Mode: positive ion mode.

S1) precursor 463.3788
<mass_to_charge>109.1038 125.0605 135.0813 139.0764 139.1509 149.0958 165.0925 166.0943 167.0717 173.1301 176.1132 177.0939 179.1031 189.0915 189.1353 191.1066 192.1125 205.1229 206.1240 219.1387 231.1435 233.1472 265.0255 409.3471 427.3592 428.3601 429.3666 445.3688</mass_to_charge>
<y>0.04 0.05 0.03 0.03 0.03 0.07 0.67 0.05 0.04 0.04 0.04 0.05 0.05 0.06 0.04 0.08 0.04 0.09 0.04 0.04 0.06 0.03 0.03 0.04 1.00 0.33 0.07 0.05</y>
Composition C29H51O4+; not identified further. This scan alone may not settle the call. tR 447 s.

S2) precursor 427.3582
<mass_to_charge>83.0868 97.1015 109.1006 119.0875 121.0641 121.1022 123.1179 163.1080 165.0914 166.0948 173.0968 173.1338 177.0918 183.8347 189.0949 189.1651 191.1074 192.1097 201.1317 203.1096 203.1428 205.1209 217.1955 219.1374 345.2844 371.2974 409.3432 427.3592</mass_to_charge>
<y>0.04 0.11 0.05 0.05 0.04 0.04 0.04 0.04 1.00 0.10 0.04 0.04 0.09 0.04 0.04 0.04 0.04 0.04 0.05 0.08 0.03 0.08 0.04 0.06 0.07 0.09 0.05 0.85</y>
Likely formula C29H46O2 ([M+H]+, ion C29H47O2+). Likely class: Prenol lipids. tR 447 s.
Possible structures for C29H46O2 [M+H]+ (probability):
CC(C)=CCCC(C)=CCCC(C)CCCC1(C)CCc2c(C)c(O)c(C)c(C)c2O1: 0.31
C=CC(C(C)CCC=C(C)CCCC(C)C)C1(C)CCc2c(C)c(O)c(C)c(C)c2O1: 0.11
Cc1c(C)c2c(c(C)c1O)CCC(C)(CCCC(C)CC=CC(C)C=CCC(C)C)O2: 0.11
other: 0.47

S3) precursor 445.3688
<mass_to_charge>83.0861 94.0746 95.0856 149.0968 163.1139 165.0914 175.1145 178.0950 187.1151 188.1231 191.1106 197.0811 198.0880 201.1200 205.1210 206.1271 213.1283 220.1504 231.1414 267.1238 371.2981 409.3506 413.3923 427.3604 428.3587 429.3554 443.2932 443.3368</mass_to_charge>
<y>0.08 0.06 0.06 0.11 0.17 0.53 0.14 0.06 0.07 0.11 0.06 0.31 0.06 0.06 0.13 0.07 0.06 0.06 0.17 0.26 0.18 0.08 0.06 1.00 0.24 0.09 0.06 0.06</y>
Tentative composition C29H49O3+. tR 447 s.

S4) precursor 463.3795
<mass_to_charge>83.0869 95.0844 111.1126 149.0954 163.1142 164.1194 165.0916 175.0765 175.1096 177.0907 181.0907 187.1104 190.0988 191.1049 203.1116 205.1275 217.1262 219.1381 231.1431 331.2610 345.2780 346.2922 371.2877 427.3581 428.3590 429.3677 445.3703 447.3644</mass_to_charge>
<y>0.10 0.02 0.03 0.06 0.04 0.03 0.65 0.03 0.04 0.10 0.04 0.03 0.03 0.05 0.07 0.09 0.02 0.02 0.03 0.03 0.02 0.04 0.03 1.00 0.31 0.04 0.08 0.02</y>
Composition C29H51O4+; not identified further. This scan alone may not settle the call. tR 448 s.
Possible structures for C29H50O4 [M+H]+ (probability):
CC(C)C(C)C(C)CC(C)(O)C1=CCC2C3CC(O)C4(O)CC(O)CCC4(C)C3CCC12C: 0.05
CC1=C(C)C(=O)C(CCC(C)(O)CCCC(C)CCCC(C)CCCC(C)CO)=C(C)C1=O: 0.05
other: 0.90

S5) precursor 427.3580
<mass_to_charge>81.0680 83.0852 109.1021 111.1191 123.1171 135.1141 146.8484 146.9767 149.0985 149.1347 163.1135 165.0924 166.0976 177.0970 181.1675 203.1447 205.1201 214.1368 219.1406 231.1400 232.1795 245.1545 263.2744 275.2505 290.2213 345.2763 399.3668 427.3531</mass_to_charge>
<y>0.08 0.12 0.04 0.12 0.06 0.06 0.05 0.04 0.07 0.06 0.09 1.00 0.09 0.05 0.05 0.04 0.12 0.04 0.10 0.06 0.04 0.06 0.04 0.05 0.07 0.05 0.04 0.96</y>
Tentative formulas, best first: C29H47O2+ (score 0.50, explains 34%). By mass alone: 165.0924 C10H13O2+, 123.1171 C9H15+, 83.0852 C6H11+. tR 448 s.

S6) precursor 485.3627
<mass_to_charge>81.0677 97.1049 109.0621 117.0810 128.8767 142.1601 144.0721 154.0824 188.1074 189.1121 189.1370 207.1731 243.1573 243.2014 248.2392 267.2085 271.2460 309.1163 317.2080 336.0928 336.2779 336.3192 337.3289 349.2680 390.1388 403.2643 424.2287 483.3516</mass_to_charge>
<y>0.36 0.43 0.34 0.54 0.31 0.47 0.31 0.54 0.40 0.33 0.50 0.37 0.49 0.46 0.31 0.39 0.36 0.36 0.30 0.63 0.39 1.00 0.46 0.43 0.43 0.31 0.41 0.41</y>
Tentative composition C31H49O4+. This scan alone may not settle the call. tR 449 s.

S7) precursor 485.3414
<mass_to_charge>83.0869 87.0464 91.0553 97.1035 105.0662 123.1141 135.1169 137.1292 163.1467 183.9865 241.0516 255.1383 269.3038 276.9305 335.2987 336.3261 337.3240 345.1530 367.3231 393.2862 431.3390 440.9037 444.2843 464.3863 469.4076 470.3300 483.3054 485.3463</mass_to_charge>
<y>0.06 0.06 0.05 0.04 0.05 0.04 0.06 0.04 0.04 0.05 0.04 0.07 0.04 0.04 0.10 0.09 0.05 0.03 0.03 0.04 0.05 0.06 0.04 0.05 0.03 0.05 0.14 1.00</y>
By mass alone: 135.1169 C10H15+, 105.0662 C3H9N2O2+, 91.0553 C7H7+. tR 450 s.

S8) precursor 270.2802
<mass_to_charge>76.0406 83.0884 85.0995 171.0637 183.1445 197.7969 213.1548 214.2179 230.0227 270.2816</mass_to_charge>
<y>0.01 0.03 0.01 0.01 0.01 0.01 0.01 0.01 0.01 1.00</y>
Composition C17H36NO+; not identified further. This scan alone may not settle the call. tR 456 s.

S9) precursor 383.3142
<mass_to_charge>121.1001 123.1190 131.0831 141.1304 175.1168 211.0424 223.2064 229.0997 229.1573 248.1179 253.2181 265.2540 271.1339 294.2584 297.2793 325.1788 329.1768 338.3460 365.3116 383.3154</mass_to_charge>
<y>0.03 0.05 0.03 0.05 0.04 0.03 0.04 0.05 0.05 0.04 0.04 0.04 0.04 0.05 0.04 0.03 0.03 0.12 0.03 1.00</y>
Composition C21H44NaO4+; not identified further. Another ion of the same compound would help confirm this. tR 459 s.

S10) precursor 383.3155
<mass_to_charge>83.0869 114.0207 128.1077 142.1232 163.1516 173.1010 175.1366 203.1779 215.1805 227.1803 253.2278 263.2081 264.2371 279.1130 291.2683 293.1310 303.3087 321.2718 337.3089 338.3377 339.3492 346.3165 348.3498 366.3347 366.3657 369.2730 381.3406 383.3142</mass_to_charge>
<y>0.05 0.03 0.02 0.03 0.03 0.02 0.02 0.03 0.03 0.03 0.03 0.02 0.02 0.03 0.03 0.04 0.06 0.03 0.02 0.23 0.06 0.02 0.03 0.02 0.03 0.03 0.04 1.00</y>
Tentative composition C21H44NaO4+. Another ion of the same compound would help confirm this. tR 459 s.

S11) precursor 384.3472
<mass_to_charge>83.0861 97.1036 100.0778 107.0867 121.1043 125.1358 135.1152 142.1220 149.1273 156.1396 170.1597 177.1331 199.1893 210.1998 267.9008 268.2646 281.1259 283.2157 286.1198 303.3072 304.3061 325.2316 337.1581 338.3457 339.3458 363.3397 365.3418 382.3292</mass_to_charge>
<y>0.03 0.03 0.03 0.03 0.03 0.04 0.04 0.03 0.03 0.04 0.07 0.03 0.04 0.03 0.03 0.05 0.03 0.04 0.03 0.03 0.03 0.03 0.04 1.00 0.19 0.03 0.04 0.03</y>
Composition C23H46NO3+; not identified further. tR 461 s.

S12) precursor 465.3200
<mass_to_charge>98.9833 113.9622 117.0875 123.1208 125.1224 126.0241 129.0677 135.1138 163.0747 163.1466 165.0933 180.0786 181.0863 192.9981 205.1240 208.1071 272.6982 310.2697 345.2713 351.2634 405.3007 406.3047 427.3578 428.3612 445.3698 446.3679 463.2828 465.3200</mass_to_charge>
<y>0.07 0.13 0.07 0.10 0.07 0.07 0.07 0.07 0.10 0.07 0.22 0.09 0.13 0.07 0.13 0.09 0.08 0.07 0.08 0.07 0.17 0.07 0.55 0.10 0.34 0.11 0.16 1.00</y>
Losses from the precursor: C2H4O2 to 405.3007. By mass alone: 135.1138 C5H15N2O2+. tR 461 s.

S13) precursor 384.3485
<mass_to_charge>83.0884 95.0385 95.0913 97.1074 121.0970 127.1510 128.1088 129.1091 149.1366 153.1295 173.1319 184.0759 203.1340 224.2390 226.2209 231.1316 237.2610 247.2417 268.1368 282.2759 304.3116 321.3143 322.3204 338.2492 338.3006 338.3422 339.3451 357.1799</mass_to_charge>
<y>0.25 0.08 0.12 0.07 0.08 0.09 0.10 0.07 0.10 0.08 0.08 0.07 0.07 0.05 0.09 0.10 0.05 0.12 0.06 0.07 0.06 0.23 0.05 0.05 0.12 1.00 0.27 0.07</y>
Composition C23H46NO3+; not identified further. tR 463 s.

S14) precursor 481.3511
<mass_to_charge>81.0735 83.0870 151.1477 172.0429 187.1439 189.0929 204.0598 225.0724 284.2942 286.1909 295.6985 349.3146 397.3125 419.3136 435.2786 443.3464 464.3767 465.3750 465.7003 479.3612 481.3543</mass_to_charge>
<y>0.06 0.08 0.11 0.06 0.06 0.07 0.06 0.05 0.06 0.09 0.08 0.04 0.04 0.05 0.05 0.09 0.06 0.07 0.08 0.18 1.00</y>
Tentative composition C26H50NaO6+. Another ion of the same compound would help confirm this. tR 464 s.

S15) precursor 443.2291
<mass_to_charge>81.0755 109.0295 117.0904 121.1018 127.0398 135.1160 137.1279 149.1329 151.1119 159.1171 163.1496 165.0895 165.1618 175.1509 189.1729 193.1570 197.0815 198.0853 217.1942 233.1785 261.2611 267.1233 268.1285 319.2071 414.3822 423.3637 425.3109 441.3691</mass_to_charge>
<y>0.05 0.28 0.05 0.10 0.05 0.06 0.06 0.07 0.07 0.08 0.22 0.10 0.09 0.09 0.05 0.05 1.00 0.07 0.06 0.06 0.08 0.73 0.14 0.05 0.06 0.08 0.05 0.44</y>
By mass alone: 163.1496 C12H19+, 121.1018 C9H13+, 109.0295 C6H5O2+. tR 465 s.

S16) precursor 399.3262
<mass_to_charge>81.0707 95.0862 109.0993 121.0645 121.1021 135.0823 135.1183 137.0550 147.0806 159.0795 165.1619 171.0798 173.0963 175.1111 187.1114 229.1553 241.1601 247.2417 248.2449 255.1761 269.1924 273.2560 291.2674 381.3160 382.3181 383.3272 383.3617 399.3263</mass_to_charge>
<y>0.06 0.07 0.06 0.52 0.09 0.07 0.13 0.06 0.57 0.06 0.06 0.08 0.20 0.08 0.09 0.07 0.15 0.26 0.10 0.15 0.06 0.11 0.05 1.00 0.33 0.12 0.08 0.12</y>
Likely formula C27H42O2 ([M+H]+, ion C27H43O2+). tR 465 s.
Possible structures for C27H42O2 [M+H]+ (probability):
CC(CCCC(C)(C)O)C1CCC2C3CC=C4CC(=O)C=CC4(C)C3CCC12C: 0.07
CC(C)CCCC(C)C1CCC2C3C=CC4=CC(=O)CC(O)C4(C)C3CCC12C: 0.05
CC(C)CCCC(C)C1CCC2C3CCC4=CC(=O)C=CC4(C)C3CC(O)C12C: 0.04
other: 0.84

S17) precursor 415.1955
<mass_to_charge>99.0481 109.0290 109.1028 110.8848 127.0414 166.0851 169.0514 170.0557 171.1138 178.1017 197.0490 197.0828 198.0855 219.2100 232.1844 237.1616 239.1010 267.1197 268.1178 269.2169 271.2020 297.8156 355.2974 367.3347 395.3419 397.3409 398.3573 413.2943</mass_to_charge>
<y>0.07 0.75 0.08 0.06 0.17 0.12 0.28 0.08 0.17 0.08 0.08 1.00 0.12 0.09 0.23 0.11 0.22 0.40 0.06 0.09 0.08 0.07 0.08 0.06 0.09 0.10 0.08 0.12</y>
By mass alone: 171.1138 C8H15N2O2+, 109.0290 C6H5O2+. tR 466 s.

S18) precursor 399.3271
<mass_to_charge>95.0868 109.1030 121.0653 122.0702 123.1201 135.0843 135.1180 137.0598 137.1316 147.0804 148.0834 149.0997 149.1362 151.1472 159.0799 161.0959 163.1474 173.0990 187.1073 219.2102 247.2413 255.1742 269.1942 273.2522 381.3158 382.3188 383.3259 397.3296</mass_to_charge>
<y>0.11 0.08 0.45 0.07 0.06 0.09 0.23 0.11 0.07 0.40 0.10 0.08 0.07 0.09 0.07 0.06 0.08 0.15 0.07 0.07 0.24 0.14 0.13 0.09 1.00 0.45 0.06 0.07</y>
Composition C27H43O2+; not identified further. This scan alone may not settle the call. tR 466 s.
Possible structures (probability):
Calcitriol, C=C1C(=CC=C2CCCC3(C)C2CCC3C(C)CCCC(C)(C)O)CC(O)CC1O as [M+H-H2O]+: 0.16
25-hydroxycholest-1,4-dien-3-one, CC(CCCC(C)(C)O)C1CCC2C3CCC4=CC(=O)C=CC4(C)C3CCC12C as [M+H]+: 0.11
CC(C)CCCC(C)C1CCC2C3C=CC4=CC(=O)CC(O)C4(C)C3CCC12C as [M+H]+: 0.07
other: 0.66

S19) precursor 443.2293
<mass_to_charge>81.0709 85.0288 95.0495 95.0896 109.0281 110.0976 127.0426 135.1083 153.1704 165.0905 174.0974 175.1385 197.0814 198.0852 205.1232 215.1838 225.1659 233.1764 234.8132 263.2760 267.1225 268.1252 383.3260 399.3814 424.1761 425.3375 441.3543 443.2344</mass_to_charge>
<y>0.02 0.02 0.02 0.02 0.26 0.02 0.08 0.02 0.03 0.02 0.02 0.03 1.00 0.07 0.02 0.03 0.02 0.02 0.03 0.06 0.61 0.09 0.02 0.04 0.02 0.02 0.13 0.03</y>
Tentative formulas, best first: C23H31N4O5+ (score 0.15, explains 64%). tR 466 s.

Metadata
Sample origin: Homo sapiens
Acquired on: maXis impact HD
Preparation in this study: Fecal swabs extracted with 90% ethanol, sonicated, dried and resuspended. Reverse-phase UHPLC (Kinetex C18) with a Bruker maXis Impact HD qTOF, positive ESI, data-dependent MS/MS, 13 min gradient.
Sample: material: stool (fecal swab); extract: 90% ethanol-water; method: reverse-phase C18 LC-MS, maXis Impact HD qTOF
Dataset: American Gut Phase 1 - Metabolomics
